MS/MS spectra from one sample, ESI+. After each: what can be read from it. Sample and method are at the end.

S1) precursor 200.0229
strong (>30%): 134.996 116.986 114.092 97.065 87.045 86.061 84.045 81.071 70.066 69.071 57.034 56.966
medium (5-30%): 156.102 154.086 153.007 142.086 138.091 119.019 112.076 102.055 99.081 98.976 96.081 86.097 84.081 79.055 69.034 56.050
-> Low-mass fragments fit 102.055 C4H8NO2+, 84.045 C4H6NO+. Possible markers: 84.045 (glutamate or glutamine fragment). CE 27.5.

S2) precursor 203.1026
strong (>30%): 158.081 [C7H12NO3+ (CH3NO lost)] 112.076 [C6H10NO+ (C2H5NO3 lost)] 84.081 [C5H10N+ (C3H5NO4 lost)]
medium (5-30%): 203.103 [C8H15N2O4+ precursor] 161.029 158.129 157.076 140.071 [C7H10NO2+ (CH5NO2 lost)] 134.997 130.086 [C6H12NO2+ (C2H3NO2 lost)] 119.019 116.986 116.071 [C5H10NO2+ (C3H5NO2 lost)] 102.055 [C4H8NO2+ (C4H7NO2 lost)] 98.976 88.088 86.097 [C5H12N+ (C3H3NO4 lost)] 85.029 [C4H5O2+ (C4H10N2O2 lost)] 73.029 [C3H5O2+ (C5H10N2O2 lost)] 72.081 [C4H10N+ (C4H5NO4 lost)] 71.061 [C3H7N2+ (C5H8O4 lost)] 70.066 [C4H8N+ (C4H7NO4 lost)] 57.034 [C3H5O+ (C5H10N2O3 lost)] 56.966
weak (<5%): 173.029 98.061 [C5H8NO+ (C3H7NO3 lost)] 97.029 [C5H5O2+ (C3H10N2O2 lost)] 56.050 [C3H6N+ (C5H9NO4 lost)]
-> Likely formula C8H14N2O4 ([M+H]+, ion C8H15N2O4+). Class: Carboxylic acids and derivatives. CE 27.5.

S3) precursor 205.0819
strong (>30%): 56.050 [C3H6N+ (C4H7NO5 lost)]
medium (5-30%): 188.055 [C7H10NO5+ (NH3 lost)] 149.023 119.019 102.055 [C4H8NO2+ (C3H5NO3 lost)] 85.029 [C4H5O2+ (C3H8N2O3 lost)] 84.045 [C4H6NO+ (C3H7NO4 lost)] 82.066 [C5H8N+ (C2H5NO5 lost)] 74.061 [C3H8NO+ (C4H5NO4 lost)] 74.024 [C2H4NO2+ (C5H9NO3 lost)] 72.082 [C4H10N+ (C3H3NO5 lost)] 72.045 [C3H6NO+ (C4H7NO4 lost)] 60.045 [C2H6NO+ (C5H7NO4 lost)]
weak (<5%): 205.082 [C7H13N2O5+ precursor] 159.077 146.045 144.065 142.050 141.102 128.071 118.050 100.040 86.024 73.029 [C3H5O2+ (C4H8N2O3 lost)] 69.034 61.029 [C2H5O2+ (C5H8N2O3 lost)] 57.034 56.966
-> Likely formula C7H12N2O5 ([M+H]+, ion C7H13N2O5+). Class: Carboxylic acids and derivatives. CE 27.5.

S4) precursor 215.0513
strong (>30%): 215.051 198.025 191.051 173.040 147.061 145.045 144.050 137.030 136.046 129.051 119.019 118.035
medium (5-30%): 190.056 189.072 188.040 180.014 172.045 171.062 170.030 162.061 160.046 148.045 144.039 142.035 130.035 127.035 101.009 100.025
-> Precursor loses NH3 to 198.025, C2H2O to 173.040, HNCO to 172.045, C3H2O3 to 129.051. CE 27.5.

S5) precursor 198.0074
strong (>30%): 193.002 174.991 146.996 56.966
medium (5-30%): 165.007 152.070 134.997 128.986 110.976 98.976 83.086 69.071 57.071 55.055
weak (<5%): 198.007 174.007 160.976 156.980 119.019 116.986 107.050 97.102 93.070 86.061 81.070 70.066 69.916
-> Reads as calcium adduct ion (CaC6H8NO4+). CE 27.5.

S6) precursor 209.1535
strong (>30%): 209.153 [C13H21O2+ precursor] 191.143 [C13H19O+ (H2O lost)] 177.055 149.060 125.096 [C8H13O+ (C5H8O lost)] 121.065 [C8H9O+ (C5H12O lost)] 107.086 [C8H11+ (C5H10O2 lost)] 106.042 [C7H6O+•] 95.050 [C6H7O+ (C7H14O lost)] 93.070 [C7H9+ (C6H12O2 lost)] 91.055 [C7H7+ (C6H14O2 lost)]
medium (5-30%): 181.086 173.133 [C13H17+ (2 H2O lost)] 165.127 [C11H17O+ (C2H4O lost)] 153.091 [C9H13O2+ (C4H8 lost)] 149.096 [C10H13O+ (C3H8O lost)] 135.080 [C9H11O+ (C4H10O lost)] 125.060 [C7H9O2+ (C6H12 lost)] 109.065 [C7H9O+ (C6H12O lost)] 103.055 [C8H7+ (C5H14O2 lost)] 97.065 [C6H9O+ (C7H12O lost)] 93.034 [C6H5O+ (C7H16O lost)] 83.050 [C5H7O+ (C8H14O lost)] 81.071 [C6H9+ (C7H12O2 lost)] 79.055 [C6H7+ (C7H14O2 lost)] 69.034 [C4H5O+ (C9H16O lost)] 67.055 [C5H7+ (C8H14O2 lost)] 55.019 [C3H3O+ (C10H18O lost)]
-> Likely formula C13H20O2 ([M+H]+, ion C13H21O2+). CE 27.5.
Possible structures for C13H20O2 [M+H]+ (probability): CC(=O)C=CC12OC1(C)CCCC2(C)C: 10%; hydroxy-beta-ionone, CC(=O)C=CC1=C(C)CC(O)CC1(C)C: 6%; none of these: 84%

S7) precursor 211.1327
strong (>30%): 193.122 [C12H17O2+ (H2O lost)] 175.112 [C12H15O+ (2 H2O lost)] 151.112 [C10H15O+ (C2H4O2 lost)] 147.117 [C11H15+ (CH2O2 + H2O lost)] 133.101 [C10H13+ (C2H6O3 lost)] 119.086 [C9H11+ (C3H8O3 lost)] 105.070 [C8H9+ (C4H10O3 lost)] 95.086 [C7H11+ (C5H8O3 lost)] 95.050 [C6H7O+ (C6H12O2 lost)] 93.070 [C7H9+ (C5H10O3 lost)] 91.055 [C7H7+ (C5H12O3 lost)] 83.050 [C5H7O+ (C7H12O2 lost)] 81.071 [C6H9+ (C6H10O3 lost)] 81.034 [C5H5O+ (C7H14O2 lost)] 79.055 [C6H7+ (C6H12O3 lost)] 71.050 [C4H7O+ (C8H12O2 lost)] 67.055 [C5H7+ (C7H12O3 lost)] 55.055 [C4H7+ (C8H12O3 lost)]
medium (5-30%): 211.132 [C12H19O3+ precursor] 157.101 [C12H13+ (3 H2O lost)] 149.096 [C10H13O+ (C2H6O2 lost)] 131.085 [C10H11+ (C2H8O3 lost)] 109.101 [C8H13+ (C4H6O3 lost)] 109.065 [C7H9O+ (C5H10O2 lost)] 107.086 [C8H11+ (C4H8O3 lost)] 85.065 [C5H9O+ (C7H10O2 lost)] 83.086 [C6H11+ (C6H8O3 lost)] 69.071 [C5H9+ (C7H10O3 lost)]
-> Likely formula C12H18O3 ([M+H]+, ion C12H19O3+). CE 27.5.

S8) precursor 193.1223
strong (>30%): 175.112 [C12H15O+ (H2O lost)] 133.101 [C10H13+ (C2H4O2 lost)] 119.086 [C9H11+ (C3H6O2 lost)] 105.070 [C8H9+ (C4H8O2 lost)] 91.055 [C7H7+ (C5H10O2 lost)]
medium (5-30%): 193.122 [C12H17O2+ precursor] 178.026 175.148 149.096 [C10H13O+ (C2H4O lost)] 147.117 [C11H15+ (CH2O2 lost)] 147.080 [C10H11O+ (C2H6O lost)] 133.065 [C9H9O+ (C3H8O lost)] 131.086 [C10H11+ (C2H6O2 lost)] 129.070 [C10H9+ (C2H8O2 lost)] 109.065 [C7H9O+ (C5H8O lost)] 107.086 [C8H11+ (C4H6O2 lost)] 107.050 [C7H7O+ (C5H10O lost)] 95.086 [C7H11+ (C5H6O2 lost)] 95.050 [C6H7O+ (C6H10O lost)] 93.070 [C7H9+ (C5H8O2 lost)] 83.050 [C5H7O+ (C7H10O lost)] 81.071 [C6H9+ (C6H8O2 lost)] 81.034 [C5H5O+ (C7H12O lost)] 79.055 [C6H7+ (C6H10O2 lost)] 71.050 [C4H7O+ (C8H10O lost)] 69.071 [C5H9+ (C7H8O2 lost)] 67.055 [C5H7+ (C7H10O2 lost)] 55.055 [C4H7+ (C8H10O2 lost)]
-> [M+H-H2O]+ of C12H18O3; probably Jasmonic acid, CCC=CCC1C(=O)CCC1CC(=O)O or a near isomer. CE 27.5.
Possible structures for C12H18O3 [M+H-H2O]+ (probability): Jasmonic acid, CCC=CCC1C(=O)CCC1CC(=O)O: 45%; none of these: 55%

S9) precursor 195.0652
strong (>30%): 153.055 [C8H9O3+ (C2H2O lost)] 149.060 [C9H9O2+ (CH2O2 lost)] 125.060 [C7H9O2+ (C3H2O2 lost)] 111.044 [C6H7O2+ (C4H4O2 lost)] 65.039 [C5H5+ (C5H6O4 lost)]
medium (5-30%): 177.054 [C10H9O3+ (H2O lost)] 145.028 [C9H5O2+ (CH6O2 lost)] 135.044 [C8H7O2+ (C2H4O2 lost)] 134.036 119.049 [C8H7O+ (C2H4O3 lost)] 117.034 [C8H5O+ (C2H6O3 lost)] 110.037 107.049 [C7H7O+ (C3H4O3 lost)] 93.034 [C6H5O+ (C4H6O3 lost)] 91.055 [C7H7+ (C3H4O4 lost)] 89.039 [C7H5+ (C3H6O4 lost)] 84.081 79.055 [C6H7+ (C4H4O4 lost)] 56.966
weak (<5%): 163.039 [C9H7O3+ (CH4O lost)] 134.996 121.065 [C8H9O+ (C2H2O3 lost)] 116.986 98.976 95.050 [C6H7O+ (C4H4O3 lost)] 93.070 [C7H9+ (C3H2O4 lost)] 70.066 69.034
-> [M+H]+ of C10H10O4; a weak lead is Vanillin acetate, COc1cc(C=O)ccc1OC(C)=O or something close to it. CE 27.5.
Possible structures for C10H10O4 [M+H]+ (probability): Vanillin acetate, COc1cc(C=O)ccc1OC(C)=O: 36%; (5-formyl-2-methoxyphenyl) acetate, COc1ccc(C=O)cc1OC(C)=O: 7%; none of these: 57%

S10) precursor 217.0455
strong (>30%): 217.046 [C7H9N2O6+ precursor] 113.024 [C5H5O3+ (C2H4N2O3 lost)] 112.040 [C5H6NO2+ (C2H3NO4 lost)] 100.076 84.045 [C4H6NO+ (C3H3NO5 lost)] 69.034 [C4H5O+ (C3H4N2O5 lost)]
medium (5-30%): 199.035 [C7H7N2O5+ (H2O lost)] 193.002 174.040 [C6H8NO5+ (HNCO lost)] 155.045 [C6H7N2O3+ (CH2O3 lost)] 146.045 [C5H8NO4+ (C2HNO2 lost)] 130.050 [C5H8NO3+ (C2HNO3 lost)] 128.034 [C5H6NO3+ (C2H3NO3 lost)] 95.013 [C5H3O2+ (C2H6N2O4 lost)] 85.029 [C4H5O2+ (C3H4N2O4 lost)] 72.082 72.045 [C3H6NO+ (C4H3NO5 lost)] 56.966
weak (<5%): 155.070 129.029 [C4H5N2O3+ (C3H4O3 lost)] 119.019 101.024 [C4H5O3+ (C3H4N2O3 lost)] 88.040 70.066 58.066 57.034 [C3H5O+ (C4H4N2O5 lost)] 56.050 [C3H6N+ (C4H3NO6 lost)] 55.055
-> Ion formula probably C7H9N2O6+. CE 27.5.

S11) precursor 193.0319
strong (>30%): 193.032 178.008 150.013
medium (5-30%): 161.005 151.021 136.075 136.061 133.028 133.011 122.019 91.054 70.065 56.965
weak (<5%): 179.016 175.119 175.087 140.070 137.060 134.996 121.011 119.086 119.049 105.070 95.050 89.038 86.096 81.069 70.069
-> Precursor loses CH4O to 161.005, C2H2O to 151.021, C2H4O2 to 133.011. Low-mass fragments fit 91.054 C7H7+. CE 27.5.

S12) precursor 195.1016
strong (>30%): 177.055 149.096 [C10H13O+ (CH2O2 lost)] 145.028 136.039 131.086 [C10H11+ (CH2O2 + H2O lost)] 121.101 [C9H13+ (C2H2O3 lost)] 119.086 [C9H11+ (C2H4O3 lost)] 117.034 [C8H5O+ (C3H10O2 lost)] 107.086 [C8H11+ (C3H4O3 lost)] 105.070 [C8H9+ (C3H6O3 lost)] 93.070 [C7H9+ (C4H6O3 lost)] 91.055 [C7H7+ (C4H8O3 lost)]
medium (5-30%): 195.101 [C11H15O3+ precursor] 178.049 177.091 [C11H13O2+ (H2O lost)] 165.091 [C10H13O2+ (CH2O lost)] 163.039 153.055 [C8H9O3+ (C3H6 lost)] 149.060 [C9H9O2+ (C2H6O lost)] 147.080 [C10H11O+ (CH4O2 lost)] 135.080 [C9H11O+ (C2H4O2 lost)] 110.061 108.045 107.050 [C7H7O+ (C4H8O2 lost)] 95.050 [C6H7O+ (C5H8O2 lost)] 89.039 [C7H5+ (C4H10O3 lost)] 81.071 [C6H9+ (C5H6O3 lost)] 79.055 [C6H7+ (C5H8O3 lost)]
-> Likely formula C11H14O3 ([M+H]+, ion C11H15O3+). CE 27.5.

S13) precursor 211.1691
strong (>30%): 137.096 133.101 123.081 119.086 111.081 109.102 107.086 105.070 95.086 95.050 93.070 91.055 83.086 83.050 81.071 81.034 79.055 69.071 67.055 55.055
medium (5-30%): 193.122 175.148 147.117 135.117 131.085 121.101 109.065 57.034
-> Precursor loses 2 H2O to 175.148. Low-mass fragments fit 137.096 C9H13O+, 135.117 C10H15+, 123.081 C8H11O+, 121.101 C9H13+, 111.081 C7H11O+, 109.102 C8H13+, 109.065 C7H9O+, 107.086 C8H11+, 95.086 C7H11+, 95.050 C6H7O+, 93.070 C7H9+. CE 27.5.

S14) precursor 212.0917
strong (>30%): 194.045 166.050 [C8H8NO3+ (C2H6O lost)] 114.092 [C6H12NO+ (C4H2O3 lost)] 99.008 [C4H3O3+ (C6H11NO lost)]
medium (5-30%): 212.092 [C10H14NO4+ precursor] 151.039 [C8H7O3+ (C2H7NO lost)] 97.089 96.081 [C6H10N+ (C4H4O4 lost)] 95.050 [C6H7O+ (C4H7NO3 lost)] 92.050 [C6H6N+ (C4H8O4 lost)] 91.055 [C7H7+ (C3H7NO4 lost)] 82.066 [C5H8N+ (C5H6O4 lost)] 81.070 [C6H9+ (C4H5NO4 lost)] 80.050 [C5H6N+ (C5H8O4 lost)] 79.055 [C6H7+ (C4H7NO4 lost)] 72.045 [C3H6NO+ (C7H8O3 lost)] 71.013 [C3H3O2+ (C7H11NO2 lost)] 70.066 [C4H8N+ (C6H6O4 lost)] 69.071 [C5H9+ (C5H5NO4 lost)] 68.050 [C4H6N+ (C6H8O4 lost)] 65.039 [C5H5+ (C5H9NO4 lost)] 56.966 54.035 [C3H4N+ (C7H10O4 lost)] 53.003 [C3HO+ (C7H13NO3 lost)]
weak (<5%): 170.081 [C8H12NO3+ (C2H2O lost)] 135.044 [C8H7O2+ (C2H7NO2 lost)] 134.996 55.055 [C4H7+ (C6H7NO4 lost)]
-> Likely formula C10H13NO4 ([M+H]+, ion C10H14NO4+). CE 27.5.
Possible structures for C10H13NO4 [M+H]+ (probability): 4-(3-cyano-2-methylbutan-2-yl)oxy-4-oxobut-2-enoic acid, CC(C#N)C(C)(C)OC(=O)C=CC(=O)O: 5%; C=CCN(CC=C)OC(=O)C=CC(=O)O (in silico): 4%; 2-[bis(prop-2-enyl)amino]oxycarbonylprop-2-enoic acid, C=CCN(CC=C)OC(=O)C(=C)C(=O)O: 4%; CC1CN2OC(=O)C=CC(=O)OC2(C)C1: 3%; none of these: 84%

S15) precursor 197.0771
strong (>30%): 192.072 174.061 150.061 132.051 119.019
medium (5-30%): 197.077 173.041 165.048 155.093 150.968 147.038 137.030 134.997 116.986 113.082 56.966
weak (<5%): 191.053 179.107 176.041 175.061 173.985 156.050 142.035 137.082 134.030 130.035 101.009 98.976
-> Low-mass fragments fit 113.082 C4H9N4+. CE 27.5.

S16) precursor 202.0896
strong (>30%): 113.042 [C6H9S+ (C3H7NO2 lost)] 85.011 [C4H5S+ (C5H11NO2 lost)] 79.055 [C6H7+ (C3H9NO2S lost)] 58.996 [C2H3S+ (C7H13NO2 lost)]
medium (5-30%): 202.090 [C9H16NO2S+ precursor] 160.076 156.084 [C8H14NS+ (CH2O2 lost)] 132.012 [C4H6NO2S+ (C5H10 lost)] 105.001 [C3H5O2S+ (C6H11N lost)] 98.097 [C6H12N+ (C3H4O2S lost)] 97.089 86.990 [C3H3OS+ (C6H13NO lost)] 86.007 [C3H4NS+ (C6H12O2 lost)] 82.066 [C5H8N+ (C4H8O2S lost)] 81.071 [C6H9+ (C3H7NO2S lost)] 76.022 [C2H6NS+ (C7H10O2 lost)] 56.050 [C3H6N+ (C6H10O2S lost)] 55.055 [C4H7+ (C5H9NO2S lost)]
weak (<5%): 185.063 122.096 96.082 95.050 88.040 88.022 70.066 68.050 56.966
-> Likely formula C9H15NO2S ([M+H]+, ion C9H16NO2S+). Class: Carboxylic acids and derivatives. CE 27.5.
Possible structures for C9H15NO2S [M+H]+ (probability): C=CCCCC1NC(C(=O)O)CS1 (in silico): 14%; none of these: 86%

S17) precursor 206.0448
strong (>30%): 206.045 [C10H8NO4+ precursor] 178.050 [C9H8NO3+ (CO lost)] 132.045 [C8H6NO+ (C2H2O3 lost)]
-> Tentatively xanthurenic acid, O=C(O)c1cc(O)c2cccc(O)c2n1 (C10H7NO4, [M+H]+). Class: Quinolines and derivatives. CE 27.5.
Possible structures for C10H7NO4 [M+H]+ (probability): xanthurenic acid, O=C(O)c1cc(O)c2cccc(O)c2n1: 52%; 6-hydroxykynurenic acid, O=C(O)c1cc(=O)c2cc(O)ccc2[nH]1: 4%; none of these: 44%

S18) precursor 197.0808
strong (>30%): 151.039 [C8H7O3+ (C2H6O lost)]
medium (5-30%): 179.070 [C10H11O3+ (H2O lost)] 141.055 [C7H9O3+ (C3H4O lost)] 125.060 [C7H9O2+ (C3H4O2 lost)] 73.029 [C3H5O2+ (C7H8O2 lost)]
weak (<5%): 197.081 [C10H13O4+ precursor] 173.985 151.074 150.969 149.060 137.060 119.049 113.082 111.044 110.037 108.021 95.050 91.055 [C7H7+ (C3H6O4 lost)] 84.045 67.055 65.039 55.019
-> Tentatively beta-Hydroxypropiovanillone, COc1cc(C(=O)CCO)ccc1O (C10H12O4, [M+H]+). Class: Organooxygen compounds. CE 27.5.
Possible structures for C10H12O4 [M+H]+ (probability): beta-Hydroxypropiovanillone, COc1cc(C(=O)CCO)ccc1O: 62%; none of these: 38%

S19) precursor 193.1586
strong (>30%): 193.159 [C13H21O+ precursor] 175.148 [C13H19+ (H2O lost)] 137.096 [C9H13O+ (C4H8 lost)] 135.117 [C10H15+ (C3H6O lost)] 133.101 [C10H13+ (C3H8O lost)] 119.086 [C9H11+ (C4H10O lost)] 109.102 [C8H13+ (C5H8O lost)] 107.086 [C8H11+ (C5H10O lost)] 105.070 [C8H9+ (C5H12O lost)] 99.081 [C6H11O+ (C7H10 lost)] 95.086 [C7H11+ (C6H10O lost)] 95.050 [C6H7O+ (C7H14 lost)] 93.070 [C7H9+ (C6H12O lost)] 91.055 [C7H7+ (C6H14O lost)] 81.071 [C6H9+ (C7H12O lost)] 81.034 [C5H5O+ (C8H16 lost)] 79.055 [C6H7+ (C7H14O lost)] 67.055 [C5H7+ (C8H14O lost)] 55.055 [C4H7+ (C9H14O lost)]
medium (5-30%): 161.060 149.023 133.065 133.028 123.081 [C8H11O+ (C5H10 lost)] 121.102 [C9H13+ (C4H8O lost)] 109.065 [C7H9O+ (C6H12 lost)] 85.065 [C5H9O+ (C8H12 lost)] 69.071 [C5H9+ (C8H12O lost)]
-> Likely formula C13H20O ([M+H]+, ion C13H21O+). CE 27.5.
Possible structures for C13H20O [M+H]+ (probability): Ionone, CC(=O)C=CC1C(C)=CCCC1(C)C: 13%; pseudoionone, CC(=O)C=CC=C(C)CCC=C(C)C: 13%; Edulan II, CC1CC=C2C(C)(C)CC=CC2(C)O1: 3%; none of these: 71%

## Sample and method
Organism listed for the study: Sesbania cannabina
Acquired on: Q Exactive
Study: Reference metabolome of Sesbania cannabina, several tissues, redundant spectra removed
